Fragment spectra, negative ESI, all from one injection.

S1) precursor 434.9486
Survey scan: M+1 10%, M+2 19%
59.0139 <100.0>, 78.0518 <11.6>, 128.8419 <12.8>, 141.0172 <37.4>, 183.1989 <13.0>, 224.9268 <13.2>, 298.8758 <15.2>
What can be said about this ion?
Likely salt cluster ion: C8H15O12PNaK2-. A better scan would help confirm this. Confidence 0.84. RT 493 s. CE 77.

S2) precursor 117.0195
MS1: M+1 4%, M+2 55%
59.0140 <7.8> [C2H3O2- acetate or sugar cross-ring ion], 73.0297 <100.0> [C3H5O2- loss of CO2], 99.0087 <6.9> [C4H3O3- loss of H2O], 117.0201 <26.3> [C4H5O4- precursor]
Annotation?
Likely Succinic acid, O=C(O)CCC(=O)O (C4H6O4, [M-H]-). Confidence 0.78. RT 493 s. CE 77.
Ranked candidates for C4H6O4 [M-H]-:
- 0.78 Succinic acid, O=C(O)CCC(=O)O
- 0.22 none of these

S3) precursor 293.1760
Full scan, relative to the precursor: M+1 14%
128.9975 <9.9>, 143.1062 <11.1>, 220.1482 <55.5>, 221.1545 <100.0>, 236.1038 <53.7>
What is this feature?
Ion formula C17H25O4-; adduct and structure open. A better scan would help confirm this. RT 493 s. CE 77.

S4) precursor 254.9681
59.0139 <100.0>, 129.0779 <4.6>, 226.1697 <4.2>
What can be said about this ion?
Likely salt cluster ion: C6H9O6K2-. A better scan would help confirm this. Confidence 0.95. The spectrum may be mixed. RT 493 s. CE 77.

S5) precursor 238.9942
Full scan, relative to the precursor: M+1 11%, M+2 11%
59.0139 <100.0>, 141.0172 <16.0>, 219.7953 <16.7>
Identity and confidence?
Likely salt cluster ion: C4H9O8PNa-. A better scan would help confirm this. Confidence 0.95. RT 493 s. CE 77.

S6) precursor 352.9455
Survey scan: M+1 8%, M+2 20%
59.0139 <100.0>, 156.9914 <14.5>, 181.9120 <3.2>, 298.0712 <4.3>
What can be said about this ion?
Tentative composition C9H5O13S-. A better scan would help confirm this. RT 494 s. CE 77.

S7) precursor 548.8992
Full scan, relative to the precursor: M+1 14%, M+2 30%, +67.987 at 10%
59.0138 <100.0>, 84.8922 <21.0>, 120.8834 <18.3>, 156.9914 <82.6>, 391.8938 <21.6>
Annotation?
Likely salt cluster ion: C6H8O14F6P2Na3-. Confidence 0.84. RT 494 s. CE 77.

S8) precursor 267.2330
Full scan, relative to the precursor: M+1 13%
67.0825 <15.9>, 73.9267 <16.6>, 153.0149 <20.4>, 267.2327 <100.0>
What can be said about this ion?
Tentative composition C17H31O2-. RT 494 s. CE 77.

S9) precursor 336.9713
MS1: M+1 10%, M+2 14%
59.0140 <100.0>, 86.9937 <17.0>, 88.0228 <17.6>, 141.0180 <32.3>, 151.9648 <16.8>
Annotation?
Likely salt cluster ion: C8H12O8NaK2-. A better scan would help confirm this. Confidence 0.77. RT 495 s. CE 77.

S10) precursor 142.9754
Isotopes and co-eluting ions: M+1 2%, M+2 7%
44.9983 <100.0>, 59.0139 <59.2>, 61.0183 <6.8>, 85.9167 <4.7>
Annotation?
Likely salt cluster ion: C3H4O4K-. Confidence 0.97. RT 496 s. CE 77.

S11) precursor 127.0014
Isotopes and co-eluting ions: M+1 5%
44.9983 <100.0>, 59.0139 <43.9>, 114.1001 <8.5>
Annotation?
Likely salt cluster ion: C3H4O4Na-. A better scan would help confirm this. Confidence 0.95. RT 496 s. CE 77.

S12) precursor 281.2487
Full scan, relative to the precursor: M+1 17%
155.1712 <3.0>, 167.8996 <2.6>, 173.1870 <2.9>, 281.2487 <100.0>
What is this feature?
Ion formula C18H33O2-; adduct and structure open. RT 496 s. CE 77.

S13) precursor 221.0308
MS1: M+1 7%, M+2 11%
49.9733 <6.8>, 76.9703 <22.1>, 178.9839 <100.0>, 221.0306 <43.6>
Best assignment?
Reads as inorganic or metal-containing ion. A better scan would help confirm this. Confidence 0.78. RT 496 s. CE 77.

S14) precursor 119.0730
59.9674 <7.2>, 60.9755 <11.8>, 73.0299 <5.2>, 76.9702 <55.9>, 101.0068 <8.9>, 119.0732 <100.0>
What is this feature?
Reads as inorganic or metal-containing ion. Confidence 0.80. The spectrum may be mixed. RT 497 s. CE 77.

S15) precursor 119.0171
59.9676 <9.2>, 60.9752 <15.7> [CHOS- loss of C3H6O], 76.9702 <64.1> [CHO2S- loss of C3H6], 78.9517 <6.0>, 119.0171 <100.0> [C4H7O2S- precursor]
What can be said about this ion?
Tentative composition C4H7O2S-. Confidence 0.51. The spectrum may be mixed. RT 498 s. CE 77.

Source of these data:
Source: Escherichia coli
Mass spectrometer: Thermo Orbitrap Exploris 240
Strain: clinical isolate
Material: bacterial cell pellet
Treatment: untreated growth control
Time: 2 h
Sample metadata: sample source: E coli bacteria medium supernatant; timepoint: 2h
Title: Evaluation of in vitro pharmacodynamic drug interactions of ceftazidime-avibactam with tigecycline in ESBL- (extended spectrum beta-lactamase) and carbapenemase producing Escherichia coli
